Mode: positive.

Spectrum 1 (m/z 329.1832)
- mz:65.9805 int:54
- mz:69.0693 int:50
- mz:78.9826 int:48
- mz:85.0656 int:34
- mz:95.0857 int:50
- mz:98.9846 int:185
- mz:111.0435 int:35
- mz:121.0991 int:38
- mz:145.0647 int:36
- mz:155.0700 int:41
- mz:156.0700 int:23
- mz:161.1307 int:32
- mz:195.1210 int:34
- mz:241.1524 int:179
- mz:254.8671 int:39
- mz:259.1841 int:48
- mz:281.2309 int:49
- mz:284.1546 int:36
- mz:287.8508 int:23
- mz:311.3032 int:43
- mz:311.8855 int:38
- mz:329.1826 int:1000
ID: Fragments with one fitting formula: 95.0857 C7H11+, 85.0656 C5H9O+, 69.0693 C5H9+.

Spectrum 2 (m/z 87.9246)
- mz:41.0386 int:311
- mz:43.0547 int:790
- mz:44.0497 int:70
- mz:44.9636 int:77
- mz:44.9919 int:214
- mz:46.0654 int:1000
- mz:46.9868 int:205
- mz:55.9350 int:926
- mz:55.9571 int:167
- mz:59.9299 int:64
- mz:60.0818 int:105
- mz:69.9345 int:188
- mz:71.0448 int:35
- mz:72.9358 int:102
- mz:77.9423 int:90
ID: Not annotated.

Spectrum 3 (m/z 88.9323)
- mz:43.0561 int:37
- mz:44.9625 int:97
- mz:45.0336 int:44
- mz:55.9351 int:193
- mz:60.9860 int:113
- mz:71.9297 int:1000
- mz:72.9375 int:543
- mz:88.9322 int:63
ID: Reads as inorganic or metal-containing ion. (p = 0.80).

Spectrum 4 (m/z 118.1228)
- mz:44.0502 int:591 label:C2H6N+ (C4H10O lost)
- mz:45.0340 int:196 label:C2H5O+ (C4H11N lost)
- mz:46.0653 int:78 label:C2H8N+ (C4H8O lost)
- mz:58.0656 int:848 label:C3H8N+ (C3H8O lost)
- mz:59.0734 int:1000
- mz:71.9293 int:60
- mz:72.0810 int:328 label:C4H10N+ (C2H6O lost)
- mz:72.9348 int:57
- mz:74.0969 int:91 label:C4H12N+ (C2H4O lost)
- mz:100.1119 int:178 label:C6H14N+ (H2O lost)
- mz:118.1222 int:163 label:C6H16NO+ precursor
ID: Likely N,N-Diethylethanolamine, CCN(CC)CCO (C6H15NO, [M+H]+). Class: Organonitrogen compounds. (p = 0.80).
Ranked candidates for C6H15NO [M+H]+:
N,N-Diethylethanolamine, CCN(CC)CCO: 0.80
other: 0.20

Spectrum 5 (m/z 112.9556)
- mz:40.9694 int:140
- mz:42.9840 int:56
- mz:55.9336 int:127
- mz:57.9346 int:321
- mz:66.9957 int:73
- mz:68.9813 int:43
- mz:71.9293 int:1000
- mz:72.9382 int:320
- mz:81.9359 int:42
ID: Reads as inorganic or metal-containing ion. (p = 0.80).

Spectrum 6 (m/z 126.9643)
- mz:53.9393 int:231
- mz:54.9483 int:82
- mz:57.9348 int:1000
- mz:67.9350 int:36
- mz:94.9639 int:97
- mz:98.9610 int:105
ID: Reads as inorganic or metal-containing ion. (p = 0.80).

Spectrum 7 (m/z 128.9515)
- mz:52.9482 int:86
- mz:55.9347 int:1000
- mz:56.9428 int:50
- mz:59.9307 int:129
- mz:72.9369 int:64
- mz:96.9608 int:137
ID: Reads as inorganic or metal-containing ion. (p = 0.80).

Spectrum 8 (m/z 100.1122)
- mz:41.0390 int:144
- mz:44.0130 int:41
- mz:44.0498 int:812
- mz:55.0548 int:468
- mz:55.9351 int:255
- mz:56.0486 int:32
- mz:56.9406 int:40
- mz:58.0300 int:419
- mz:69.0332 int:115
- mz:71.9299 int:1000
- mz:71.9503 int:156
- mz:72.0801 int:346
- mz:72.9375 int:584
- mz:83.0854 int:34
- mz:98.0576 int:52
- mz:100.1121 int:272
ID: C6H14N+; most likely C6H13N as [M+H]+. No structure assigned.

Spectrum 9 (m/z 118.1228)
- mz:44.0502 int:376 label:C2H6N+ (C4H10O lost)
- mz:45.0342 int:176 label:C2H5O+ (C4H11N lost)
- mz:58.0655 int:805 label:C3H8N+ (C3H8O lost)
- mz:59.0733 int:1000
- mz:71.9290 int:41
- mz:72.0808 int:265 label:C4H10N+ (C2H6O lost)
- mz:72.9357 int:43
- mz:74.0967 int:192 label:C4H12N+ (C2H4O lost)
- mz:100.1123 int:228 label:C6H14N+ (H2O lost)
- mz:118.1225 int:140 label:C6H16NO+ precursor
ID: Likely N,N-Diethylethanolamine, CCN(CC)CCO (C6H15NO, [M+H]+). (p = 0.80).
Ranked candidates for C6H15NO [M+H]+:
N,N-Diethylethanolamine, CCN(CC)CCO: 0.80
other: 0.20

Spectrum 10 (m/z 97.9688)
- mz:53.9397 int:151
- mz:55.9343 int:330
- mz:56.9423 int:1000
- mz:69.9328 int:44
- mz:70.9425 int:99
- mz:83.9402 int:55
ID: Reads as inorganic or metal-containing ion. (p = 0.80).

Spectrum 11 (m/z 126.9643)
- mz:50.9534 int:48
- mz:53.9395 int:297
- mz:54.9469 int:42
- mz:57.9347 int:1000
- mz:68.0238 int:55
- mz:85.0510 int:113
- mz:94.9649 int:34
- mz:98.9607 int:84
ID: Reads as inorganic or metal-containing ion. (p = 0.80).

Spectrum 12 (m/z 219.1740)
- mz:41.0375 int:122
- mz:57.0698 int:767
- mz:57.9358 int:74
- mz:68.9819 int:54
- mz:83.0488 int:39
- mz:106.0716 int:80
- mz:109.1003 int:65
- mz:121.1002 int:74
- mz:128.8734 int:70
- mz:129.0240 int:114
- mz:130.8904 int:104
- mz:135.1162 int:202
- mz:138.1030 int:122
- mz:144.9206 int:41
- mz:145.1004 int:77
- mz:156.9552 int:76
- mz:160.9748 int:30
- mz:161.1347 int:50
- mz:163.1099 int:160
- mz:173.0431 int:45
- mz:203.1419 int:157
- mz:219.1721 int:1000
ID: Formula candidates: C15H23O+ 0.80. Under C15H23O+: fragment formulas: 203.1419 C14H19O+, 145.1004 C11H13+, 135.1162 C10H15+, 121.1002 C9H13+, 109.1003 C8H13+, 83.0488 C5H7O+, 57.0698 C4H9+, 41.0375 C3H5+.

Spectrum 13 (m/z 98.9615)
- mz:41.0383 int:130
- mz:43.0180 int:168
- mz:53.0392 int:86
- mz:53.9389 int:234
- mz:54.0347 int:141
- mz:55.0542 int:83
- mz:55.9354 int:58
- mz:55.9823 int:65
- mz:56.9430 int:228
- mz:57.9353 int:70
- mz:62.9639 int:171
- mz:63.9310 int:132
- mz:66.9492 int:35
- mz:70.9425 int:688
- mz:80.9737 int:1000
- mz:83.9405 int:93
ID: Reads as inorganic or metal-containing ion. (p = 0.80).

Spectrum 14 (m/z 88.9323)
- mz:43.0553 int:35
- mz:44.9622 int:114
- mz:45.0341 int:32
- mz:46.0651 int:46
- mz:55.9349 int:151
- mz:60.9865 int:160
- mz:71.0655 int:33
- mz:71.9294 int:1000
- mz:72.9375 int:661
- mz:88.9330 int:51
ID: Reads as inorganic or metal-containing ion. (p = 0.80).

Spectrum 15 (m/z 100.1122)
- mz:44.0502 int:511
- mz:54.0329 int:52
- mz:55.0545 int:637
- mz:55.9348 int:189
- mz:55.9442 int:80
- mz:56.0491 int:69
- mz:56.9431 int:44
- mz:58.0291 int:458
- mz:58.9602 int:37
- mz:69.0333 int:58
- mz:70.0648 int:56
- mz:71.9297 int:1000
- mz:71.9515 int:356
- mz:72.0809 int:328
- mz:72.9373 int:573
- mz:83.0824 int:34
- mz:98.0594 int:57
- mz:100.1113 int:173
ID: C6H14N+; most likely C6H13N as [M+H]+. No structure assigned. Much of the strong signal is not assigned to this ion.

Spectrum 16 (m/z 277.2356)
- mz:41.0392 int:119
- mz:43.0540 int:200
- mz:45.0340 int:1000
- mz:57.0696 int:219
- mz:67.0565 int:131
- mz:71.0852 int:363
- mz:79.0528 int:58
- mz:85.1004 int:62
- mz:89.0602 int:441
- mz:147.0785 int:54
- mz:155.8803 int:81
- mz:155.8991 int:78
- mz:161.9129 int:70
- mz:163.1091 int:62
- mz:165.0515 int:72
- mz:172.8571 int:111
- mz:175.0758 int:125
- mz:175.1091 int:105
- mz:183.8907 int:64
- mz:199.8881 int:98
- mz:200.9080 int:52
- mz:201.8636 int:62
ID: Fragments with one fitting formula: 85.1004 C6H13+, 71.0852 C5H11+, 57.0696 C4H9+, 45.0340 C2H5O+, 43.0540 C3H7+, 41.0392 C3H5+. Formula candidates: C15H33O4+ 0.30.

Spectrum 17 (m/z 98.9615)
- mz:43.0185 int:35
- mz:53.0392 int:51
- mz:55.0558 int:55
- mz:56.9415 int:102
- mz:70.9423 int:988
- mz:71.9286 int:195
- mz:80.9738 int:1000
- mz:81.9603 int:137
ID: Reads as inorganic or metal-containing ion. (p = 0.80).

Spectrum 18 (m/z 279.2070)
- mz:55.0538 int:91 label:C4H7+
- mz:57.0693 int:43 label:C4H9+
- mz:73.0399 int:111 label:C2H5N2O+
- mz:81.0706 int:43 label:C6H9+
- mz:95.0477 int:82
- mz:149.0190 int:36
- mz:163.1115 int:191 label:C11H15O+
- mz:178.1657 int:53
- mz:217.8622 int:31
- mz:219.1739 int:1000 label:C15H23O+ (CH4N2O lost)
- mz:220.9212 int:52
- mz:238.0264 int:51
ID: C16H27N2O2+; most likely C16H26N2O2 as [M+H]+. No structure assigned. (p = 0.75).
Ranked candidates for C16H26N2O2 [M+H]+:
CN(Cc1cc(C(C)(C)C)c(O)c(C(C)(C)C)c1)N=O (in silico): 0.14
(3,5-ditert-butyl-4-hydroxyphenyl)methylurea, CC(C)(C)c1cc(CNC(N)=O)cc(C(C)(C)C)c1O: 0.11
other: 0.75

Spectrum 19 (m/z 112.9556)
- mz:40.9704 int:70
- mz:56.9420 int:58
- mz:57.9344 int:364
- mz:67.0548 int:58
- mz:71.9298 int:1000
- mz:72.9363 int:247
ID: Reads as inorganic or metal-containing ion. (p = 0.80).

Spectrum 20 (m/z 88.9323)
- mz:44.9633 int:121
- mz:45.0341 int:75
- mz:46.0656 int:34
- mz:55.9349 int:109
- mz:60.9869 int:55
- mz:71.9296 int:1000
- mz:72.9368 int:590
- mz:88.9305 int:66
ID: Reads as inorganic or metal-containing ion. (p = 0.80).

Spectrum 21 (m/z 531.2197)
- mz:199.0208 int:10
- mz:201.1230 int:13
- mz:309.1807 int:87 label:C19H26NaO2+
- mz:355.1858 int:311 label:C20H28NaO4+
- mz:356.1914 int:35
- mz:468.1833 int:18
- mz:485.2096 int:20
- mz:531.2181 int:1000 label:C26H36NaO10+ precursor
ID: C26H36NaO10+; most likely C26H36O10 as [M+Na]+. No structure assigned. (p = 0.89).

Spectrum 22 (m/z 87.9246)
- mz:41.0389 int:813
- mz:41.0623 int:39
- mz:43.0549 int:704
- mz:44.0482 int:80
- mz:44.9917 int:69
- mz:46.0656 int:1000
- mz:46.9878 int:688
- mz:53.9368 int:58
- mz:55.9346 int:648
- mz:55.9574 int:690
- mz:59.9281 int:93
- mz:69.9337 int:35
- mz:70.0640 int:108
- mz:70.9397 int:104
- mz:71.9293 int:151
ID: Unassigned.

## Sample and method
Source: Homo sapiens
Mass spectrometer: 6545 Q-TOF LC/MS
Dataset: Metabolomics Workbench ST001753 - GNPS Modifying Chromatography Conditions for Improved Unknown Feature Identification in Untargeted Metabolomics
